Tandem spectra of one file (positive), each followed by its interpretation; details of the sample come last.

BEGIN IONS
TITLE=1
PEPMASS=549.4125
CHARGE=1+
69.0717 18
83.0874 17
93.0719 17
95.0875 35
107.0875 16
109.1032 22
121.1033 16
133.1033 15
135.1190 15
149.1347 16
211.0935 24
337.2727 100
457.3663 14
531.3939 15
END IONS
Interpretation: Fragment formulas: 457.3663 C30H49O3+, 337.2727 C21H37O3+. Best ion formula, uncertain: C33H57O6+. Some main peaks are unassigned, so the spectrum may be mixed. RT = 517 s

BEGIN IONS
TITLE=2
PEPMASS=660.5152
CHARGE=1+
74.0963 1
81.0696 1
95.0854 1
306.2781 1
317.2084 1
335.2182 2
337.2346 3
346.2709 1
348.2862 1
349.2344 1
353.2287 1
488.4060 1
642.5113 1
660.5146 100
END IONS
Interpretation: Low-mass fragments fit 95.0854 C7H11+, 81.0696 C6H9+, 74.0963 C4H12N+. RT = 518 s

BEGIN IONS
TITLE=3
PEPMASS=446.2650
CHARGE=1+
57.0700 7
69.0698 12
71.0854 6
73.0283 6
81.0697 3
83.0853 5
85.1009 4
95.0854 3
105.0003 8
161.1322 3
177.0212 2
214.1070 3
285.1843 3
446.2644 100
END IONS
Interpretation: Likely formula C27H37NO3 ([M+Na]+, ion C27H37NNaO3+). This ion alone may not settle the call. Confidence 0.74. RT = 523 s

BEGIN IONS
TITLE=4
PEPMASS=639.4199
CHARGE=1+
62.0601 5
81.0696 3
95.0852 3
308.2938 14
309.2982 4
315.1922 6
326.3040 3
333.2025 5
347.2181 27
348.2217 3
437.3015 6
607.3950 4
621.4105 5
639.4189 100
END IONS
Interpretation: Mass differences fit H2O to 621.4105, CH4O to 607.3950. Low-mass fragments fit 95.0852 C7H11+, 81.0696 C6H9+, 62.0601 C2H8NO+. RT = 525 s

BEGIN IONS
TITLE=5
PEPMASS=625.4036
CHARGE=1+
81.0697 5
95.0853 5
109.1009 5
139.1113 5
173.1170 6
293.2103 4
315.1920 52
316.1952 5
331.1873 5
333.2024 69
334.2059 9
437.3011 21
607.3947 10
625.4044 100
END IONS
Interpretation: Mass differences fit H2O to 607.3947. Low-mass fragments fit 173.1170 C9H17O3+, 95.0853 C7H11+, 81.0697 C6H9+. RT = 526 s

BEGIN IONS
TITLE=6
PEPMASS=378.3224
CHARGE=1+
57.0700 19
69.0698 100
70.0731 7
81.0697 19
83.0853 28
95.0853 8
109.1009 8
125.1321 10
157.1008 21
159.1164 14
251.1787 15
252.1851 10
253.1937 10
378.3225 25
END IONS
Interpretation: Best ion formula, uncertain: C28H41+. The selected precursor is its M+1 isotope peak. Confidence 0.64. RT = 529 s

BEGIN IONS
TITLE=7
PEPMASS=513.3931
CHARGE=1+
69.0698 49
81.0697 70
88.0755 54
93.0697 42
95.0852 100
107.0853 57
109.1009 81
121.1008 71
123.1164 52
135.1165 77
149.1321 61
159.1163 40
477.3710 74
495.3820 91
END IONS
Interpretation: Mass differences fit H2O to 495.3820. Low-mass fragments fit 135.1165 C10H15+, 109.1009 C8H13+, 95.0852 C7H11+. RT = 529 s

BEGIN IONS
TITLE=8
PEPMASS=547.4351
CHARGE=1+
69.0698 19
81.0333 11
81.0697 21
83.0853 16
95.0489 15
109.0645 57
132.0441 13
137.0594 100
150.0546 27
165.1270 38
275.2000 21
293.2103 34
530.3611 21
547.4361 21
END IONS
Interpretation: Formula candidates: C34H59O5+ (score 0.72, explains 82%). Assuming C34H59O5+: fragments: 137.0594 C8H9O2+, 109.0645 C7H9O+. RT = 530 s

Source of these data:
Source: Alternaria
Acquired on: Q Exactive
Study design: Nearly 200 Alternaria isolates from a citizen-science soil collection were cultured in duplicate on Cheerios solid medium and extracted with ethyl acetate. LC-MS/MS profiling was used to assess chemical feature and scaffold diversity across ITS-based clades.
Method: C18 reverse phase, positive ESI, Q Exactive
Extract: ethyl acetate
Material: fungal culture extract
Time: 3 weeks
Title: Chemical and Genetic Fungal Diversity
Tags: LCMS, ALTERNARIA
